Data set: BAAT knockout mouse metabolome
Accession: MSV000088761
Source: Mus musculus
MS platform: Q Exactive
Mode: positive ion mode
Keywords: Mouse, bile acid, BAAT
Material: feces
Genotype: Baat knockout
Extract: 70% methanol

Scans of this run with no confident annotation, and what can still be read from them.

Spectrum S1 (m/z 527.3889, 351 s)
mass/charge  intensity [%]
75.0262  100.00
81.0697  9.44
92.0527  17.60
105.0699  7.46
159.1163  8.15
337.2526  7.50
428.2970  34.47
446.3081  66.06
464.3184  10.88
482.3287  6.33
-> Likely formula C29H51NO4S ([M+NH4]+, ion C29H55N2O4S+). Likely class: Steroids and steroid derivatives. (p = 0.72).
Fragment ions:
- 75.0262: C3H7S+
- 81.0697: C6H9+
- 92.0527: C3H10NS+
- 105.0699: C8H9+
- 159.1163: C12H15+
- 337.2526: C16H37N2O3S+
- 428.2970: C27H42NOS+ (C2H13NO3 lost)
- 446.3081: C27H44NO2S+ (C2H11NO2 lost)
- 464.3184: C27H46NO3S+ (C2H9NO lost)
- 482.3287: C27H48NO4S+ (C2H7N lost)

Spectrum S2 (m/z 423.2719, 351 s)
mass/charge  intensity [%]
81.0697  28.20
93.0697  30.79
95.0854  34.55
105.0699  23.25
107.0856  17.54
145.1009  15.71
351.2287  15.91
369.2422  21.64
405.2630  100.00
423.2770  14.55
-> Likely formula C24H38O6 ([M+H]+, ion C24H39O6+). (p = 0.78).
Fragment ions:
- 81.0697: C6H9+
- 93.0697: C7H9+
- 95.0854: C7H11+
- 105.0699: C8H9+
- 107.0856: C8H11+
- 145.1009: C11H13+
- 369.2422: C24H33O3+ (3 H2O lost)
- 405.2630: C24H37O5+ (H2O lost)
- 423.2770: precursor

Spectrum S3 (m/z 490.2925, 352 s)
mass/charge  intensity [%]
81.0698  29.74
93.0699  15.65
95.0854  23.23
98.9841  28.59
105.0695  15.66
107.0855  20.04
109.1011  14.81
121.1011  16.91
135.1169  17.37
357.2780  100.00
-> Ion formula probably C24H45NO7P+. (p = 0.58).
Fragment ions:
- 81.0698: C6H9+
- 93.0699: C7H9+
- 95.0854: C7H11+
- 98.9841: H4O4P+
- 105.0695: C8H9+
- 107.0855: C8H11+
- 109.1011: C8H13+
- 135.1169: C10H15+

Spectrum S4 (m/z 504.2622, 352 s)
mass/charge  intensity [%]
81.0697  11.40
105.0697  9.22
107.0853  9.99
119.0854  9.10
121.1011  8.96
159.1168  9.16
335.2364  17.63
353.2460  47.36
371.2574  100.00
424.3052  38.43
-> The ion is C24H42NO8S+.

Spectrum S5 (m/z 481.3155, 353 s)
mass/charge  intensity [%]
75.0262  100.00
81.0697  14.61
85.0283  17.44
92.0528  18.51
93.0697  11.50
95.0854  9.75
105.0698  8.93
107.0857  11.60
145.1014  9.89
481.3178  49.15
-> Ion formula probably C27H46NO4S+. What was isolated is the M+1 isotope of that ion. (p = 0.54)

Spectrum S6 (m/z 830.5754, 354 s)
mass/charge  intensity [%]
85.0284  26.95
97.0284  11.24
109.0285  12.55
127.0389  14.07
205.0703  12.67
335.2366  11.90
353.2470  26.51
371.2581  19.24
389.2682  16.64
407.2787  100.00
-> Ion formula probably C48H80NO10+. Another ion of the same compound would help confirm this. (p = 0.74).
Fragment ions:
- 85.0284: C4H5O2+
- 97.0284: C5H5O2+
- 109.0285: C6H5O2+
- 127.0389: C6H7O3+
- 205.0703: C8H13O6+
- 335.2366: C24H31O+
- 353.2470: C24H33O2+
- 371.2581: C24H35O3+
- 389.2682: C24H37O4+
- 407.2787: C24H39O5+

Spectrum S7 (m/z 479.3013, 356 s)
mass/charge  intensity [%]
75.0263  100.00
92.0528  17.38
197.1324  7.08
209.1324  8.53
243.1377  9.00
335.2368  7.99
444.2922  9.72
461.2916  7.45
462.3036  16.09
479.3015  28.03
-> Likely formula C27H43NO4S ([M+H]+, ion C27H44NO4S+). Likely class: Steroids and steroid derivatives. What was isolated is the M+1 isotope of that ion. (p = 0.85)

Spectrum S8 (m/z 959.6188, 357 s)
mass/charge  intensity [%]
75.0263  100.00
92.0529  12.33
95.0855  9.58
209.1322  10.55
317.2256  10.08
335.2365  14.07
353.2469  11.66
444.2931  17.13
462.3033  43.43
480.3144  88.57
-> Ion formula probably C54H91N2O8S2+. Likely class: Steroids and steroid derivatives. (p = 0.90).
Fragment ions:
- 75.0263: C3H7S+
- 92.0529: C3H10NS+
- 95.0855: C7H11+
- 444.2931: C27H42NO2S+
- 462.3033: C27H44NO3S+
- 480.3144: C27H46NO4S+
